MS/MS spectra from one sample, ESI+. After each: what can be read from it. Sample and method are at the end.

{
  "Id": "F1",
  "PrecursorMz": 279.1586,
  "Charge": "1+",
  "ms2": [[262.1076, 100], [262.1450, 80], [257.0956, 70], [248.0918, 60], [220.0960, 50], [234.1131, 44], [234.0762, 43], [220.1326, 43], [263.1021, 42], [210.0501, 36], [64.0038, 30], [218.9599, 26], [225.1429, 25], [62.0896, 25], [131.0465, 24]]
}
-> Ion formula C16H23O4+; adduct and structure open. This scan alone may not settle the call. Some main peaks are unassigned, so the spectrum may be mixed. tR 1.4 min.

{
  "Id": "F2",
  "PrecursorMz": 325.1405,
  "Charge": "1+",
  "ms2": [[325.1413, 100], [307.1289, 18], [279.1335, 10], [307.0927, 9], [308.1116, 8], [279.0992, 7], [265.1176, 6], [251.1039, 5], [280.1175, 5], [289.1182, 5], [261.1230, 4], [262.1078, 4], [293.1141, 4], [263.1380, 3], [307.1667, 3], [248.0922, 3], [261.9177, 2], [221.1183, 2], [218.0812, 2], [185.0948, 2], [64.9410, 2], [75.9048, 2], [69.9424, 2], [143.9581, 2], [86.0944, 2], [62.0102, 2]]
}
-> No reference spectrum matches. Formula: undetermined. Neutral losses: H2O to 307.1289, CH3NO to 280.1175, CH2O2 to 279.1335, C2H6O to 279.0992. tR 1.4 min.

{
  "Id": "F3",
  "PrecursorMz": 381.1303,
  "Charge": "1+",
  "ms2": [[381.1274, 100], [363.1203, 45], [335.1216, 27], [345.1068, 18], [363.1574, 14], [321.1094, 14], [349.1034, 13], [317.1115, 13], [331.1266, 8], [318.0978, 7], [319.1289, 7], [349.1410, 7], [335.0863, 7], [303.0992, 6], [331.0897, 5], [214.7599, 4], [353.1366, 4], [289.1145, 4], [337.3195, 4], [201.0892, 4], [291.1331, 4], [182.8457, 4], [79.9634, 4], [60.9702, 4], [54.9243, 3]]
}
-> Likely metal adduct ion. (p = 0.64). tR 1.5 min.

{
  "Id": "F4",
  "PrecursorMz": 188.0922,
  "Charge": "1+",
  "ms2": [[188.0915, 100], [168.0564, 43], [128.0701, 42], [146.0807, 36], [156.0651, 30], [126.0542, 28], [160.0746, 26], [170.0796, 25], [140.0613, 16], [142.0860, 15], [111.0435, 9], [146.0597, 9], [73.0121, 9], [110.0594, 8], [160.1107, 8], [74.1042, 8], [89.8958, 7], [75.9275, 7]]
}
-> Ion formula C8H14NO4+; adduct and structure open. (p = 1.00). tR 1.5 min.
Peaks: 188.0915 C8H14NO4+ (precursor); 170.0796 C8H12NO3+ (H2O lost); 156.0651 C7H10NO3+ (CH4O lost); 146.0807 C6H12NO3+ (C2H2O lost); 142.0860 C7H12NO2+ (CH2O2 lost); 128.0701 C6H10NO2+ (C2H4O2 lost); 126.0542 C6H8NO2+ (C2H6O2 lost); 111.0435 C6H7O2+ (C2H7NO2 lost); 110.0594 C6H8NO+ (C2H6O3 lost)

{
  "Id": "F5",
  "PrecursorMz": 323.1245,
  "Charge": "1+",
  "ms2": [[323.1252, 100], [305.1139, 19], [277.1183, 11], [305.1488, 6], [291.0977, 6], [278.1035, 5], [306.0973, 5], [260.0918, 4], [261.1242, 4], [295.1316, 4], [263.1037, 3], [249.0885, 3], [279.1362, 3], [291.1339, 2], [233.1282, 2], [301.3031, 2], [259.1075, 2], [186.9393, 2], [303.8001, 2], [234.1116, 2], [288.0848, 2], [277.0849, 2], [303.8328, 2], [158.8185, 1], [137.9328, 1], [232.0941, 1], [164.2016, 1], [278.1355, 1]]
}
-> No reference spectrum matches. Formula: undetermined. Neutral losses: H2O to 305.1139, CH4O to 291.0977, CH3NO to 278.1035, CH2O2 to 277.1183. tR 1.5 min.

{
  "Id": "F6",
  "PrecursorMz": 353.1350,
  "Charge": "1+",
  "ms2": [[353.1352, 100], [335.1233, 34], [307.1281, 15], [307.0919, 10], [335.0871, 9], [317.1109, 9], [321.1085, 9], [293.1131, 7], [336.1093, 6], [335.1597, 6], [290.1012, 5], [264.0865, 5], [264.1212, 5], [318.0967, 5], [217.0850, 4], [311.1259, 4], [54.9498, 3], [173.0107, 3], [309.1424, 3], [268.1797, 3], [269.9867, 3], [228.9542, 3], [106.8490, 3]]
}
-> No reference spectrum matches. Tentative formulas, best first: C16H21N2O7+, score 0.30. Neutral losses: H2O to 335.1233, CH4O to 321.1085, CH2O2 to 307.1281, C2H6O to 307.0919. tR 1.5 min.

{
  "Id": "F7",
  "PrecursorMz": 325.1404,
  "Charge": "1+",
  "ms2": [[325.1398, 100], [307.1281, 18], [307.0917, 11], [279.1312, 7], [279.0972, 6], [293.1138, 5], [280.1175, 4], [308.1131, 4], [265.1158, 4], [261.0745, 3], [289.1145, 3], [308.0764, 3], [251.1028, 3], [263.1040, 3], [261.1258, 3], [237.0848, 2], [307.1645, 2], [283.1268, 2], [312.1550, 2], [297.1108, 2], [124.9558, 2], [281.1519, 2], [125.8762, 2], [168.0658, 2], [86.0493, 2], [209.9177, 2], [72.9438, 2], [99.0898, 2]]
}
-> Ion formula C15H21N2O6+; adduct and structure open. This scan alone may not settle the call. tR 1.5 min.

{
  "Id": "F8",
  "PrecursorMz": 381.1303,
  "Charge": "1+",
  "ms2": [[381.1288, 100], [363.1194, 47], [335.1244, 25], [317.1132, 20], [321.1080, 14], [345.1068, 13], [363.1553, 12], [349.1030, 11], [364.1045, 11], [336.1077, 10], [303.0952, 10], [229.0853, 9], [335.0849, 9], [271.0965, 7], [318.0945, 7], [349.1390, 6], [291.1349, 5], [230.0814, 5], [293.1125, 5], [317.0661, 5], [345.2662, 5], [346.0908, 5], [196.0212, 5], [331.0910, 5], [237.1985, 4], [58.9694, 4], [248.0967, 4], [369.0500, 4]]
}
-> Ion formula probably C20H22NaO6+. This scan alone may not settle the call. (p = 0.83). tR 1.5 min.
Peaks: 381.1288 C20H22NaO6+ (precursor); 363.1194 C20H20NaO5+ (H2O lost); 349.1030 C19H18NaO5+ (CH4O lost); 335.1244 C19H20NaO4+ (CH2O2 lost); 321.1080 C18H18NaO4+ (C2H4O2 lost); 317.1132 C19H18NaO3+ (CH2O2 + H2O lost); 293.1125 C17H18NaO3+ (C3H4O3 lost); 291.1349 C18H20NaO2+ (C2H2O4 lost); 271.0965 C16H15O4+ (C4H7NaO2 lost); 229.0853 C14H13O3+ (C6H9NaO3 lost)

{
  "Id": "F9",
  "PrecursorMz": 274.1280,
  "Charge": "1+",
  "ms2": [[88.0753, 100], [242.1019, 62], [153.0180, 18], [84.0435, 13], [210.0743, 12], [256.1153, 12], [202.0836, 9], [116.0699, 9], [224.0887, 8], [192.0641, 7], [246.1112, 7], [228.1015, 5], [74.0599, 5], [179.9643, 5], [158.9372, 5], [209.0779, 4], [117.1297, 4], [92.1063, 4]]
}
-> Ion formula probably C12H20NO6+. (p = 0.56). tR 1.6 min.
Peaks: 242.1019 C11H16NO5+ (CH4O lost); 210.0743 C10H12NO4+ (C2H8O2 lost); 192.0641 C10H10NO3+ (C2H10O3 lost); 116.0699 C5H10NO2+ (C7H10O4 lost); 88.0753 C4H10NO+ (C8H10O5 lost); 84.0435 C4H6NO+ (C8H14O5 lost); 74.0599 C3H8NO+

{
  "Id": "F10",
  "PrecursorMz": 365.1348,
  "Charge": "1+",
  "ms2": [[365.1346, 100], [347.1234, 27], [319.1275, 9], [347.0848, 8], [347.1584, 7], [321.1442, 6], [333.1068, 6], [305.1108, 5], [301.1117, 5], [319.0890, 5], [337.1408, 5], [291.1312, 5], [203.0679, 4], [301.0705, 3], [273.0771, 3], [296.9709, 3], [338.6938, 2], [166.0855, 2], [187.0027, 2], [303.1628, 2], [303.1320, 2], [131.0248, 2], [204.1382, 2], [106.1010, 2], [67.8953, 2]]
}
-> Likely metal adduct ion. (p = 0.54). tR 1.6 min.

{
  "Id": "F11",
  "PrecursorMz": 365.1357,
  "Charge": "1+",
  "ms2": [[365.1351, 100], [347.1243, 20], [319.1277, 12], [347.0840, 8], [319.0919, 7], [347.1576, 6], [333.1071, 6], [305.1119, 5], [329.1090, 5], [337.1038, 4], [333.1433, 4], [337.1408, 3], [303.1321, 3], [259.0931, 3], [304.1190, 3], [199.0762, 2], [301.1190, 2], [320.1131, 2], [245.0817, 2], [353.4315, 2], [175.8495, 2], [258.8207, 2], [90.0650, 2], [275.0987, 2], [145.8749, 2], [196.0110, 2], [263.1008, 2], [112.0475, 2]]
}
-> Likely metal adduct ion. (p = 0.54). tR 1.6 min.

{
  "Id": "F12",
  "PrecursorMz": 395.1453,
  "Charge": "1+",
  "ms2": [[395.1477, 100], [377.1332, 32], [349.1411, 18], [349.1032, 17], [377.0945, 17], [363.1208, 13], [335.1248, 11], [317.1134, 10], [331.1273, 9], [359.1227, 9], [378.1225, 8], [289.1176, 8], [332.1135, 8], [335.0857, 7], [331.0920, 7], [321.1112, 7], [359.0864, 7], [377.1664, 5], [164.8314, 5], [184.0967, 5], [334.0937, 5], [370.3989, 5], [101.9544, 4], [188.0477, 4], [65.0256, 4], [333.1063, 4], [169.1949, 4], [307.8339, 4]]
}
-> Likely metal adduct ion. (p = 0.67). tR 1.6 min.

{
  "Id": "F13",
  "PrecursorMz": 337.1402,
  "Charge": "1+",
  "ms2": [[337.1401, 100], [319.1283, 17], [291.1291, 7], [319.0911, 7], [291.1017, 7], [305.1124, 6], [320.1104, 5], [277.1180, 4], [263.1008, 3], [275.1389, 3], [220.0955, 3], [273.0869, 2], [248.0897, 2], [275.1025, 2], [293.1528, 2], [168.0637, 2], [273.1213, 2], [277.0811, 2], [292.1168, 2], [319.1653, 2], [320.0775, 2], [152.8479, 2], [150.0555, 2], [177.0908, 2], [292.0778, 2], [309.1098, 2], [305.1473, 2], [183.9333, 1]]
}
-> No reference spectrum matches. Formula: undetermined. Neutral losses: H2O to 319.1283, CH4O to 305.1124, C2H4O2 to 277.1180. tR 1.6 min.

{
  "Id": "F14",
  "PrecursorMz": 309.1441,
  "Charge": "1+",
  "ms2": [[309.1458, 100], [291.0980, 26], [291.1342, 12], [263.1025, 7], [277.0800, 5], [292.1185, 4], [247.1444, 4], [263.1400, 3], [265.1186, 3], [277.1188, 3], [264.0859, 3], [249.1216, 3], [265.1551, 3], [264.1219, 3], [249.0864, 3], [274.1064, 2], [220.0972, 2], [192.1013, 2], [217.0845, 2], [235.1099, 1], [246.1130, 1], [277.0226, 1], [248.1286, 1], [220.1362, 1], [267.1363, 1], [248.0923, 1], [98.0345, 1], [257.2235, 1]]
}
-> Reads as calcium adduct ion (CaC12H26N2O3Na+). (p = 0.67). tR 1.6 min.

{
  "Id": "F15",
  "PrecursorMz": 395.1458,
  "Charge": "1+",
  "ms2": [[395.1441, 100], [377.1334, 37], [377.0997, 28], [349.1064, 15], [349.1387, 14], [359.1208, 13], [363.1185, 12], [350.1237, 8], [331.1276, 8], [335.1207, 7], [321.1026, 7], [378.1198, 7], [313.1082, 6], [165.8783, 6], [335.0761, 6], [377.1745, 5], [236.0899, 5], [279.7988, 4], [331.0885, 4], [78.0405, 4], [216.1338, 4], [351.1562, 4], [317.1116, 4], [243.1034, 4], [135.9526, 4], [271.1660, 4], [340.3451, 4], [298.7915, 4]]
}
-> Likely metal adduct ion. (p = 0.67). tR 1.7 min.

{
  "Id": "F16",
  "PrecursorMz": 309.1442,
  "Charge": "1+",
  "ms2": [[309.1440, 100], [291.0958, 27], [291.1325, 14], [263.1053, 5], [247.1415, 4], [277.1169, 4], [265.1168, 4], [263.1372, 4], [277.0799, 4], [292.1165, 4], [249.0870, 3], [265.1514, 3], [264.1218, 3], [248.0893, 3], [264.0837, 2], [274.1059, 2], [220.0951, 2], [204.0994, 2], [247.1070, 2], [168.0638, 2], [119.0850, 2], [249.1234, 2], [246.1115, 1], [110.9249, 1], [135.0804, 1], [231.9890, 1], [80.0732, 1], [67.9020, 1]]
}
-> Ion formula C15H21N2O5+; adduct and structure open. This scan alone may not settle the call. tR 1.7 min.

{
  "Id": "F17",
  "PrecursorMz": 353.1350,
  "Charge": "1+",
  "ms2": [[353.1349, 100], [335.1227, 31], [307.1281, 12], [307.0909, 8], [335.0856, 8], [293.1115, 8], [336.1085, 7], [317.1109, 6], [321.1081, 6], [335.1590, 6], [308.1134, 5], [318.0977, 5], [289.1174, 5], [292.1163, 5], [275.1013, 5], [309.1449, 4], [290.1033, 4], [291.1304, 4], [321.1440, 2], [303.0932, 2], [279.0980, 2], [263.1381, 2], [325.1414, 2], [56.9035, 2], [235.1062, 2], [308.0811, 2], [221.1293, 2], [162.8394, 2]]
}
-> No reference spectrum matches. Tentative formulas, best first: C16H21N2O7+, score 0.45. Neutral losses: NH3 to 336.1085, H2O to 335.1227, CH4O to 321.1081, CH2O2 to 307.1281. tR 1.7 min.

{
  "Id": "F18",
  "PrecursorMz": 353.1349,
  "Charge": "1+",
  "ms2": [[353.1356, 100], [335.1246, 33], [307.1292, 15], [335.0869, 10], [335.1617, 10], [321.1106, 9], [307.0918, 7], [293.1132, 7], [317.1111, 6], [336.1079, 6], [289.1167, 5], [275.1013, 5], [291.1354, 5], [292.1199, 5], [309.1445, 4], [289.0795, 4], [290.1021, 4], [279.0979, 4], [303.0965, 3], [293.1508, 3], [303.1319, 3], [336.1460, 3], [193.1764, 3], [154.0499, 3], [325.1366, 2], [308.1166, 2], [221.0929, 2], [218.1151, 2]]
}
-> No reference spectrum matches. Formula: undetermined. Neutral losses: H2O to 335.1246, CH2O2 to 307.1292, C2H6O to 307.0918, C2H4O2 to 293.1132. Fragments with one fitting formula: 154.0499 C7H8NO3+. tR 1.7 min.

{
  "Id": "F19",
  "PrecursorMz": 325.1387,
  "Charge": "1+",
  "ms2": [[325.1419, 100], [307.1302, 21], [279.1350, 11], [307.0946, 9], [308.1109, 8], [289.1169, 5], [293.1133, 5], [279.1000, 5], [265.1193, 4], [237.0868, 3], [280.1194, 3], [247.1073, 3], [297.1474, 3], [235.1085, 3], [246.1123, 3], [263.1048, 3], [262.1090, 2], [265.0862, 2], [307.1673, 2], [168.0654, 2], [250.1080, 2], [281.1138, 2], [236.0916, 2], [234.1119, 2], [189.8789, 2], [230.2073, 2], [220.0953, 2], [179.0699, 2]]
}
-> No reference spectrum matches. Formula: undetermined. Neutral losses: NH3 to 308.1109, 2 H2O to 289.1169. Fragments with one fitting formula: 168.0654 C8H10NO3+. tR 1.8 min.

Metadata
Source given for the study: environmental samples
Instrument: Q Exactive
Sample: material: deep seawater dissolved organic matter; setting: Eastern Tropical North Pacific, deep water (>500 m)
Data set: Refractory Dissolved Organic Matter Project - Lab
